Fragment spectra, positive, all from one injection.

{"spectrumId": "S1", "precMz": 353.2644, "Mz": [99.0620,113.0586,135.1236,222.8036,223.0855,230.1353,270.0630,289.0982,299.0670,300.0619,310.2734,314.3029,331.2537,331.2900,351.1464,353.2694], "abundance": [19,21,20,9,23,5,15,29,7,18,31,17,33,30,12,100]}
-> The ion is C19H38NaO4+. Another ion of the same compound would help confirm this. Much of the strong signal is not assigned to this ion. Retention time: 7.2 min.

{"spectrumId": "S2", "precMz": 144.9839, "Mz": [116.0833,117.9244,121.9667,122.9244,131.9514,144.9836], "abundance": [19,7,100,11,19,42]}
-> Best ion formula, uncertain: C5H2N2NaS+. This scan alone may not settle the call. Much of the strong signal is not assigned to this ion. Retention time: 9.3 min.

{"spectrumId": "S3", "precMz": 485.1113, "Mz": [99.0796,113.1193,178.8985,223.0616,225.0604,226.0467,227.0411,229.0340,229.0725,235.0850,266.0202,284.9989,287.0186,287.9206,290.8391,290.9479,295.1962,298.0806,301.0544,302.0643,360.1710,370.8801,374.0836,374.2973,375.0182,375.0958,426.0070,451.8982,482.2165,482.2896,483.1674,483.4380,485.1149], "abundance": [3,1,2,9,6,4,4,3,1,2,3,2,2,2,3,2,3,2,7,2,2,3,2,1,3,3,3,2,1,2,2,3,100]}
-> Best ion formula, uncertain: C23H21F3N2NaO3S+. Another ion of the same compound would help confirm this. Retention time: 7.1 min.
Peak formulas, by exact mass: 99.0796 C6H11O+; 287.0186 C15H8FO3S+; 485.1149 C23H21F3N2NaO3S+ (precursor)

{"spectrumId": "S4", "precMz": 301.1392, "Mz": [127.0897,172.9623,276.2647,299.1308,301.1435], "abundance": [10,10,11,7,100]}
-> Best ion formula, uncertain: C16H22NaO4+. This scan alone may not settle the call. Retention time: 6.3 min.

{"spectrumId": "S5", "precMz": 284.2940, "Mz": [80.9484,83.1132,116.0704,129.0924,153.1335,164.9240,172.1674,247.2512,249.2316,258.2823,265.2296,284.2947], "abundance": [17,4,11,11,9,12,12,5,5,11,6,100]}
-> Best ion formula, uncertain: C18H38NO+. Retention time: 7.8 min.

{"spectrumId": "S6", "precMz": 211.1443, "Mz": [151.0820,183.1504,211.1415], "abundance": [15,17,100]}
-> Ion C11H19N2O2+, likely [M+H]+ of C11H18N2O2; structure open. Class: Carboxylic acids and derivatives. This scan alone may not settle the call. Retention time: 9.1 min.
Peak formulas, by exact mass: 183.1504 C10H19N2O+ (CO lost); 211.1415 C11H19N2O2+ (precursor)
Candidates for C11H18N2O2 [M+H]+, with the chance of each: 0.17 Cyclo(proline-leucine), CC(C)CC1NC(=O)C2CCCN2C1=O; 0.83 something else

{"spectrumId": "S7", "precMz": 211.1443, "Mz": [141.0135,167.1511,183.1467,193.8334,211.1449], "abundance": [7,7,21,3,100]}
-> Best ion formula, uncertain: C11H19N2O2+. Retention time: 6.8 min.
Peak formulas, by exact mass: 183.1467 C10H19N2O+ (CO lost); 211.1449 C11H19N2O2+ (precursor)
Candidates for C11H18N2O2 [M+H]+, with the chance of each: 0.34 Cyclo(proline-leucine), CC(C)CC1NC(=O)C2CCCN2C1=O; 0.66 something else

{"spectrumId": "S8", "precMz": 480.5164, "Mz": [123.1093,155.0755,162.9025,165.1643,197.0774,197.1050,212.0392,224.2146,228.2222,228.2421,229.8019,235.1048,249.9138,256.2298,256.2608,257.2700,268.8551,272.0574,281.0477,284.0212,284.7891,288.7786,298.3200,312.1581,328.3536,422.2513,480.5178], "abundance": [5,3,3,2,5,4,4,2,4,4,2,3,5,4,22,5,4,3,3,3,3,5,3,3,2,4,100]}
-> Best ion formula, uncertain: C32H66NO+. This scan alone may not settle the call. Retention time: 8.9 min.

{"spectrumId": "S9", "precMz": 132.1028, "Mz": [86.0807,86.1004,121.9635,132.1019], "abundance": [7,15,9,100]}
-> Best ion formula, uncertain: C6H14NO2+. Retention time: 8.0 min.

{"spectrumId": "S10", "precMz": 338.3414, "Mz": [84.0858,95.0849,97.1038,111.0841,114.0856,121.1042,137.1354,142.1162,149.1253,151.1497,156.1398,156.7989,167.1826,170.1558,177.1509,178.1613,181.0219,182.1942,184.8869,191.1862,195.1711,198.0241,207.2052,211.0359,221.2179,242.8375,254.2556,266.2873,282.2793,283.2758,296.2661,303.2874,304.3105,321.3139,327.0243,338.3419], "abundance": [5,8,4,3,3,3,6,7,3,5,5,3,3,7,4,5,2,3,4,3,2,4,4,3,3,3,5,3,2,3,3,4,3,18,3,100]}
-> Best ion formula, uncertain: C22H44NO+. Retention time: 8.4 min.

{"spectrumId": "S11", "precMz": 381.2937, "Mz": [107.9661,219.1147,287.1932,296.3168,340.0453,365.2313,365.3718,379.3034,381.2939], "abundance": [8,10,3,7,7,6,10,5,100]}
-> The ion is C21H42NaO4+. Another ion of the same compound would help confirm this. Retention time: 7.8 min.

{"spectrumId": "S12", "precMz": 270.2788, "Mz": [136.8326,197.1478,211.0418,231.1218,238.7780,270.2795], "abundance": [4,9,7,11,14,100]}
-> Best ion formula, uncertain: C17H36NO+. Retention time: 7.7 min.

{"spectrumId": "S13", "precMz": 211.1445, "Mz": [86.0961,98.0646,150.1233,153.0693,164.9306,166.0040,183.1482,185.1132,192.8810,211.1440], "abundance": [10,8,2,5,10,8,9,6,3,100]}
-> The ion is C11H19N2O2+. This scan alone may not settle the call. Retention time: 8.0 min.

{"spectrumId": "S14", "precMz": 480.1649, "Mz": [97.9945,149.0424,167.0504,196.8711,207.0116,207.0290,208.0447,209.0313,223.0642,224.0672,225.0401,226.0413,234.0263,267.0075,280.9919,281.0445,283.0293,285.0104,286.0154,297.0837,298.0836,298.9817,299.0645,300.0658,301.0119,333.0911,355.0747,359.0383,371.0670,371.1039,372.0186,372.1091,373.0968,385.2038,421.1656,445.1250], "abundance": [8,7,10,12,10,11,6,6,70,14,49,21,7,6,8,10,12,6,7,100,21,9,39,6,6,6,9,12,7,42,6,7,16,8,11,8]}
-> Ranked ion formulas (unconfirmed): C26H26NO8+ (score 0.35, explains 86%); C23H30NO8S+ (score 0.08, explains 92%). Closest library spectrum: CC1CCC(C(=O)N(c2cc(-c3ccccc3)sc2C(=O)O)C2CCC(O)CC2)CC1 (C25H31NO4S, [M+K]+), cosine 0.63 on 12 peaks; too weak to name it. Retention time: 7.1 min.

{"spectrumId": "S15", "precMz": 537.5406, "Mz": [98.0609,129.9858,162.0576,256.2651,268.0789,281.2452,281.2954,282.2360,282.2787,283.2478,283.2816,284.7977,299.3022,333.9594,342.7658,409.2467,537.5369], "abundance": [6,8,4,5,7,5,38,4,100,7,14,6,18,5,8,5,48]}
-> Tentatively N-[2-(hexadecanoylamino)ethyl]hexadecanamide, CCCCCCCCCCCCCCCC(=O)NCCNC(=O)CCCCCCCCCCCCCCC or a related isomer (C34H68N2O2, [M+H]+). Retention time: 8.4 min.
Peak formulas, by exact mass: 98.0609 C5H8NO+; 256.2651 C16H34NO+; 281.2452 C18H33O2+; 281.2954 C18H37N2+; 282.2787 C18H36NO+; 299.3022 C18H39N2O+; 537.5369 C34H69N2O2+ (precursor)
Candidates for C34H68N2O2 [M+H]+, with the chance of each: 0.68 N-[2-(hexadecanoylamino)ethyl]hexadecanamide, CCCCCCCCCCCCCCCC(=O)NCCNC(=O)CCCCCCCCCCCCCCC; 0.32 something else

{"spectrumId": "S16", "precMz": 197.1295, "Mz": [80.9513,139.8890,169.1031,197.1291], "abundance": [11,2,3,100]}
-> Best ion formula, uncertain: C10H17N2O2+. This scan alone may not settle the call. Retention time: 7.9 min.

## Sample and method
Acquired on: maXis
Sample: run type: blank
Project: Staphylococcus healthy skin isolates
